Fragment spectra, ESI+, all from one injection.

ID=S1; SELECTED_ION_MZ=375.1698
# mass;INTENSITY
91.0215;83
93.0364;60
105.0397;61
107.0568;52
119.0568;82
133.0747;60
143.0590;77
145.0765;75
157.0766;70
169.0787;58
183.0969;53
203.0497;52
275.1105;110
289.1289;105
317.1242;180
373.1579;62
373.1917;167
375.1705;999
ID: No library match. No formula scored well. Retention 0.7 min.

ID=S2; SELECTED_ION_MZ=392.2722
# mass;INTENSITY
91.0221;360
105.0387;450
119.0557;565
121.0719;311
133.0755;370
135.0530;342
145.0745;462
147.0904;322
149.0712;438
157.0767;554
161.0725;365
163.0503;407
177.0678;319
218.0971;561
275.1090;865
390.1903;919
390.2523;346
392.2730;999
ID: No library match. No formula scored well. Retention 0.7 min.

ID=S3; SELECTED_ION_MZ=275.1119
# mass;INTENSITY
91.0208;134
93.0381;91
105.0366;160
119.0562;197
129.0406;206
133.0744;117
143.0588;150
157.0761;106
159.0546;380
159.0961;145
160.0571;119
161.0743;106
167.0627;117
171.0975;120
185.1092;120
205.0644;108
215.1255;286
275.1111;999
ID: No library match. No formula scored well. Retention 0.7 min.

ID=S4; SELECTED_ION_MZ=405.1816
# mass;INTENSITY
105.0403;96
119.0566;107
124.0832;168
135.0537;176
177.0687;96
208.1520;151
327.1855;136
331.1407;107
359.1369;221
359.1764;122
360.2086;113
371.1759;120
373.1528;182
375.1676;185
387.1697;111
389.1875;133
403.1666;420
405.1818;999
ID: Tentative composition C24H25N2O4+. Retention 0.7 min.

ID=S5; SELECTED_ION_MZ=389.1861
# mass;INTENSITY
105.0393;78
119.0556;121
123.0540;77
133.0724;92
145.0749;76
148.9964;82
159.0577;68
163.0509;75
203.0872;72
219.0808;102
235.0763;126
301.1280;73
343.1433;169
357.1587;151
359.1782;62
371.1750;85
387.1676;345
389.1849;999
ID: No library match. No formula scored well. Losses from the precursor: H2O to 371.1750, CH4O to 357.1587, C2H6O to 343.1433. Retention 0.7 min.

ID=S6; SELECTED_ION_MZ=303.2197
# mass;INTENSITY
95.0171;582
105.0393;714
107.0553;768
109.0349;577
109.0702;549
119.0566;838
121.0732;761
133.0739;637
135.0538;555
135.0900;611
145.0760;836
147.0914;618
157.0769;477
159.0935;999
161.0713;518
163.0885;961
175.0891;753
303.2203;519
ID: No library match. No formula scored well. Retention 0.8 min.

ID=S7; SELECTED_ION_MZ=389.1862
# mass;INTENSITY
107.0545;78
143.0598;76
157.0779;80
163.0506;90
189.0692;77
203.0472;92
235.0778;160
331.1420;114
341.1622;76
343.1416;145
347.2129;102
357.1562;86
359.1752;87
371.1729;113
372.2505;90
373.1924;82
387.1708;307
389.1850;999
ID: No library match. No formula scored well. Losses from the precursor: CH2O to 359.1752. Retention 0.8 min.

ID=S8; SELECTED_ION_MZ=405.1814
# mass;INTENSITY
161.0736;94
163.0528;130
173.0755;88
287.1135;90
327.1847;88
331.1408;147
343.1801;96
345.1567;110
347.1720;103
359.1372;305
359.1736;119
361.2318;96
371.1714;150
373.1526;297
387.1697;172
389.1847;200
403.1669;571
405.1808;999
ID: Tentative composition C24H25N2O4+. Retention 0.8 min.

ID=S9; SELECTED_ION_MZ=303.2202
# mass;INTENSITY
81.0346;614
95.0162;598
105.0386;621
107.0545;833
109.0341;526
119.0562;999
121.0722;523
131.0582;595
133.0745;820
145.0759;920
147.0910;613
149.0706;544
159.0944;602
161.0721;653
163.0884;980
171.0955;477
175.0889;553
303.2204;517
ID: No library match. No formula scored well. Retention 0.8 min.

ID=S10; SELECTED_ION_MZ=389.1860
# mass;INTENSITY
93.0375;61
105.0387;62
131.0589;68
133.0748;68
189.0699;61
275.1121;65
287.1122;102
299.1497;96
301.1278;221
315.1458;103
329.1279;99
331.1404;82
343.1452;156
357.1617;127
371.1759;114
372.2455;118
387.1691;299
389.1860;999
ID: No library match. No formula scored well. Retention 0.8 min.

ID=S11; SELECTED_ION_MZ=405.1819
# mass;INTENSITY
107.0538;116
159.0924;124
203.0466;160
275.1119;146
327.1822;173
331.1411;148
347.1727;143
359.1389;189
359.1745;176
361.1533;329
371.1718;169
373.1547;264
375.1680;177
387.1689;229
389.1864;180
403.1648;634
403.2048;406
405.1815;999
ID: Tentative composition C24H25N2O4+. Retention 0.8 min.

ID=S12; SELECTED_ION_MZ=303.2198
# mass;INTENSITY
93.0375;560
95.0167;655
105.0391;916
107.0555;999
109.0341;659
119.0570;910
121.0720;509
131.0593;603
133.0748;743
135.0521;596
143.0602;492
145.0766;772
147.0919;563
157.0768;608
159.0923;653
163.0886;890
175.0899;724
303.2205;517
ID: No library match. No formula scored well. Retention 0.8 min.

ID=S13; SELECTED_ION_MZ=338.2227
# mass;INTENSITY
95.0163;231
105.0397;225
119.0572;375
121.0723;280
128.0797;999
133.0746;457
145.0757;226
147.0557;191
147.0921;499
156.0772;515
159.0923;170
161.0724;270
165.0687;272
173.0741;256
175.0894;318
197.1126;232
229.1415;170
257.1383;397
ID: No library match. No formula scored well. Retention 0.9 min.

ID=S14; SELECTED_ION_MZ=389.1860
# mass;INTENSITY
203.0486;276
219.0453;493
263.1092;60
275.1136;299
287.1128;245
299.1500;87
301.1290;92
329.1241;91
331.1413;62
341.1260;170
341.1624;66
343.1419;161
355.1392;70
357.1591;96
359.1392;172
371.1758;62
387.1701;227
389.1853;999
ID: Likely metal adduct ion. Retention 0.9 min.

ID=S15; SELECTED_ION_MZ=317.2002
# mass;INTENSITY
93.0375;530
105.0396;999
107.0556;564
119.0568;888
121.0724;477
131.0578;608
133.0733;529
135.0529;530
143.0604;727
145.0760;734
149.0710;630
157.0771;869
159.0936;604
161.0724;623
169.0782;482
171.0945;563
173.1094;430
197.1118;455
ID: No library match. No formula scored well. Retention 0.9 min.

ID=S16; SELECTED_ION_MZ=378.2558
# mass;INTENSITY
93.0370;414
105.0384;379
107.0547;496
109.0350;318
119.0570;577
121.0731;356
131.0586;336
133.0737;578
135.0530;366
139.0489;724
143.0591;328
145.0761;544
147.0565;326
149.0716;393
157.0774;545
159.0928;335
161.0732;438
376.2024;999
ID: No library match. No formula scored well. Retention 0.9 min.

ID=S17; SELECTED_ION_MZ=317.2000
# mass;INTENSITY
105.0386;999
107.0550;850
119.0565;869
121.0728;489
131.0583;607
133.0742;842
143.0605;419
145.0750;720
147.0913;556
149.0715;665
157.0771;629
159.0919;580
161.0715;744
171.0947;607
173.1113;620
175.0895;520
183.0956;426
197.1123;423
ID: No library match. No formula scored well. Retention 0.9 min.

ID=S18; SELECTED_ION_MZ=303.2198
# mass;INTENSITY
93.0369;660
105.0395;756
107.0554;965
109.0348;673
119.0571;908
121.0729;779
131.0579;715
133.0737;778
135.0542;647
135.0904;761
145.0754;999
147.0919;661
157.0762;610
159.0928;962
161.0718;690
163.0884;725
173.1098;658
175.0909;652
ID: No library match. No formula scored well. Retention 0.9 min.

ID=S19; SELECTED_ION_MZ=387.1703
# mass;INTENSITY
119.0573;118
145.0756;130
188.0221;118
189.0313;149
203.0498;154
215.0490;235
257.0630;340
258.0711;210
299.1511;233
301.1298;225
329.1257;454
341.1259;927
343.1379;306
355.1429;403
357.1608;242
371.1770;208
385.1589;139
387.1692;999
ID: Tentative composition C24H23N2O3+. This scan alone may not settle the call. Retention 1.0 min.

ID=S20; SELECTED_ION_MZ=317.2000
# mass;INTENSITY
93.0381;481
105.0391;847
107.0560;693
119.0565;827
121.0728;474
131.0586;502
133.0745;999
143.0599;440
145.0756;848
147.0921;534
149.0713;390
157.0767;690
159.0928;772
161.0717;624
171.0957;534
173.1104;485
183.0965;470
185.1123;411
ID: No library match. No formula scored well. Retention 1.0 min.

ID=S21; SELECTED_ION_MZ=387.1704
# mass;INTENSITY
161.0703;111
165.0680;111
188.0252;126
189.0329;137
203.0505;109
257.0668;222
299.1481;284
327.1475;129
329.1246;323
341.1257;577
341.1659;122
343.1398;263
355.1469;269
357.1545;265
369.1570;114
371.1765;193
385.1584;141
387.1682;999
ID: Tentative composition C24H23N2O3+. This scan alone may not settle the call. Retention 1.0 min.

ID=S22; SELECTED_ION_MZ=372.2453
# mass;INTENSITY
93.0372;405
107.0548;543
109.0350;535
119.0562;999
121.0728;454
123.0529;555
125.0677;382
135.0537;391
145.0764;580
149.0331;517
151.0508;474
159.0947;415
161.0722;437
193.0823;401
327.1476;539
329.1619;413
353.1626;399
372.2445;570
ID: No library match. No formula scored well. Retention 1.0 min.

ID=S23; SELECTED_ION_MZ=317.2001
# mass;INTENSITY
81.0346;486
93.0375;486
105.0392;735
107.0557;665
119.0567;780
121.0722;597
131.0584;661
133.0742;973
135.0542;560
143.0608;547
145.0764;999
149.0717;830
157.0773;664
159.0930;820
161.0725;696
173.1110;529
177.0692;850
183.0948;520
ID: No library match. No formula scored well. Retention 1.0 min.

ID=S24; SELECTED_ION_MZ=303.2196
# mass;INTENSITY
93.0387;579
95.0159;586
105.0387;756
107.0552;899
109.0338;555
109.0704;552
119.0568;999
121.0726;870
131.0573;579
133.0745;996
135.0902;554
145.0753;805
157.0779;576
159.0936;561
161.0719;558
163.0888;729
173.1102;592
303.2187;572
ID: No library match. No formula scored well. Retention 1.0 min.

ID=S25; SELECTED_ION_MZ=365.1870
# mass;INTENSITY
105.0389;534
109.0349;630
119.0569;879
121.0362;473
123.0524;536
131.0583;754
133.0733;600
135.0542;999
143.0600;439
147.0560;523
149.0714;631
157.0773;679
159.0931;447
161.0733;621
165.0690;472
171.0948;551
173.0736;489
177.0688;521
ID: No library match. No formula scored well. Retention 1.0 min.

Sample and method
Source: Sarcophyton glaucum
Acquired on: maXis
Extract: dichloromethane-methanol (1:1)
Method: C18 reverse phase, ESI positive, maXis
Genotype: clade D
Latitude and longitude as deposited: 7.27 N, 134.53 E
Material: soft coral tissue, dried
Title: Sarcophyton coral samples from Palau
Tags: coral
